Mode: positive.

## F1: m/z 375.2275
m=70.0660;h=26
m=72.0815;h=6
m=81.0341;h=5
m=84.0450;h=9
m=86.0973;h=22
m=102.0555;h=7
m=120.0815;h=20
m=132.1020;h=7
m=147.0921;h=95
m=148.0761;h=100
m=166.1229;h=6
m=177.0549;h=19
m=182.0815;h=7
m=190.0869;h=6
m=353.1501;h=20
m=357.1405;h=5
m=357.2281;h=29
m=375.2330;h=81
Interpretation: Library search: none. Tentative formulas, best first: C21H31N2O4+ 0.56. If right, neutral C21H30N2O4, [M+H]+. Under C21H31N2O4+: fragment formulas: 190.0869 C11H12NO2+, 182.0815 C9H12NO3+, 177.0549 C10H9O3+, 166.1229 C10H16NO+, 148.0761 C9H10NO+, 147.0921 C9H11N2+, 132.1020 C6H14NO2+, 120.0815 C8H10N+, 102.0555 C4H8NO2+, 86.0973 C5H12N+, 84.0450 C4H6NO+, 81.0341 C5H5O+, 72.0815 C4H10N+, 70.0660 C4H8N+. Retention time: 9.5 min.

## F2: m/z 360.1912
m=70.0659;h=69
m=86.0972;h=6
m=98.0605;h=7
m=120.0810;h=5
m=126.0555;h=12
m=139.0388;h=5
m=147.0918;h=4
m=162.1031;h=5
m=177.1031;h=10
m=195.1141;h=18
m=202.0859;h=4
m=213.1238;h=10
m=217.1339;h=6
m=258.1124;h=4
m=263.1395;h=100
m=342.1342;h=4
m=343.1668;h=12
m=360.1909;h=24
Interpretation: [M+H]+ of C19H25N3O4; a weak lead is Pro-Pro-Phe, O=C(O)C(Cc1ccccc1)NC(=O)C1CCCN1C(=O)C1CCCN1 or something close to it. Retention time: 9.5 min.
Assigned peaks: 360.1909 C19H26N3O4+ (precursor); 343.1668 C19H23N2O4+ (NH3 lost); 263.1395 C14H19N2O3+ (C5H7NO lost); 217.1339 C13H17N2O+; 213.1238 C10H17N2O3+; 195.1141 C10H15N2O2+; 177.1031 C10H13N2O+; 162.1031 C9H12N3+; 139.0388 C7H7O3+; 126.0555 C6H8NO2+; 120.0810 C8H10N+; 98.0605 C5H8NO+; 86.0972 C5H12N+; 70.0659 C4H8N+
Candidates for C19H25N3O4 [M+H]+, with the chance of each: Pro-Pro-Phe, O=C(O)C(Cc1ccccc1)NC(=O)C1CCCN1C(=O)C1CCCN1 (23%); other (77%)

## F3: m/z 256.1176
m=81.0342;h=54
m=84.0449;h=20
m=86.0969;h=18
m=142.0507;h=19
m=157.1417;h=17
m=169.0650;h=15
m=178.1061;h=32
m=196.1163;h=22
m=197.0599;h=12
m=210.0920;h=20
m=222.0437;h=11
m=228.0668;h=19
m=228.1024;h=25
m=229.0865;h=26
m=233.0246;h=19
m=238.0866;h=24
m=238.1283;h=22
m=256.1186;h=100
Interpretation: Best ion formula, uncertain: C12H18NO5+. Another ion of the same compound would help confirm this. Retention time: 9.6 min.

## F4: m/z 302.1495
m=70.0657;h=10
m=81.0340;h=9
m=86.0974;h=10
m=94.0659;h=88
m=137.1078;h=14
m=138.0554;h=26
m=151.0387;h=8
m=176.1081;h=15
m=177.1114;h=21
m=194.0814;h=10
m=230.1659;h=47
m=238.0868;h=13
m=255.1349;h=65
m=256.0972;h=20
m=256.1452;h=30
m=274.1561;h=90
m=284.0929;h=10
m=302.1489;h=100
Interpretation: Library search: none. No confident formula. Losses from the precursor: CO to 274.1561, CH2O2 to 256.1452. Small ions: 138.0554 C7H8NO2+, 137.1078 C8H13N2+, 94.0659 C6H8N+, 86.0974 C5H12N+, 81.0340 C5H5O+, 70.0657 C4H8N+. Retention time: 9.5 min.

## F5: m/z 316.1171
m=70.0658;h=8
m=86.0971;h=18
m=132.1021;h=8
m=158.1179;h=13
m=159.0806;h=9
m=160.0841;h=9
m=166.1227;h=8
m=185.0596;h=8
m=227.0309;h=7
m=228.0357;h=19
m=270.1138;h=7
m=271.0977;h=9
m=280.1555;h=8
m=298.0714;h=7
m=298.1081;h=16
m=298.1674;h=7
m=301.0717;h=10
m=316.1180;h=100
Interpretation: Best ion formula, uncertain: C17H18NO5+. This scan alone may not settle the call. Retention time: 9.5 min.

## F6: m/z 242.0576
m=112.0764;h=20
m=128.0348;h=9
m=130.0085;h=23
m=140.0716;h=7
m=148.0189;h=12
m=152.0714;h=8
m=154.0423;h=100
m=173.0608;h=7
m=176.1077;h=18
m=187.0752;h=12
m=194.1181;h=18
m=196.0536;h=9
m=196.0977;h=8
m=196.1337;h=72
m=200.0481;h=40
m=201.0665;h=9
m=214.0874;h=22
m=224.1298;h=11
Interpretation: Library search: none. No confident formula. Losses from the precursor: C2H2O to 200.0481. Small ions: 152.0714 C8H10NO2+, 140.0716 C7H10NO2+, 128.0348 C5H6NO3+, 112.0764 C6H10NO+. Retention time: 9.5 min.

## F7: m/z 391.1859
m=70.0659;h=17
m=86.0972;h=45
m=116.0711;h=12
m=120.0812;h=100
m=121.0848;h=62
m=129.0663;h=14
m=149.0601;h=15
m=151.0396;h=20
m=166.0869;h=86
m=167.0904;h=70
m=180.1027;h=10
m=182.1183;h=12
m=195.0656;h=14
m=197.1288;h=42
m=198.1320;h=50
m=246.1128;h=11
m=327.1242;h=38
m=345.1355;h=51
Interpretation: Best ion formula, uncertain: C20H27N2O6+. Retention time: 9.5 min.
Assigned peaks: 345.1355 C19H21O6+ (CH6N2 lost); 327.1242 C19H19O5+ (CH8N2O lost); 246.1128 C14H16NO3+; 197.1288 C10H17N2O2+; 195.0656 C10H11O4+; 182.1183 C10H16NO2+; 180.1027 C10H14NO2+; 166.0869 C9H12NO2+; 151.0396 C8H7O3+; 149.0601 C9H9O2+; 129.0663 C5H9N2O2+; 120.0812 C8H10N+; 116.0711 C5H10NO2+; 86.0972 C5H12N+; 70.0659 C4H8N+

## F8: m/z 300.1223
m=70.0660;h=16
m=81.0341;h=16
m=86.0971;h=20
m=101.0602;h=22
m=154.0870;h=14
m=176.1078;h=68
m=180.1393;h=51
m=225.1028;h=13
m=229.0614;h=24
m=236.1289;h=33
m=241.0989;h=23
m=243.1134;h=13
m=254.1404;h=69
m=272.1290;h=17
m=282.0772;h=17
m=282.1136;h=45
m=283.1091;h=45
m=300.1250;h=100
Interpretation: Best ion formula, uncertain: C17H18NO4+. This scan alone may not settle the call. Retention time: 9.5 min.

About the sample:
Source given for the study: cereal vinegar sediment (food)
Instrument: Q Exactive HF-X
Method: positive mode, HSS T3, Q Exactive HF-X
Extract: 80% methanol
Material: cereal vinegar sediment
Project: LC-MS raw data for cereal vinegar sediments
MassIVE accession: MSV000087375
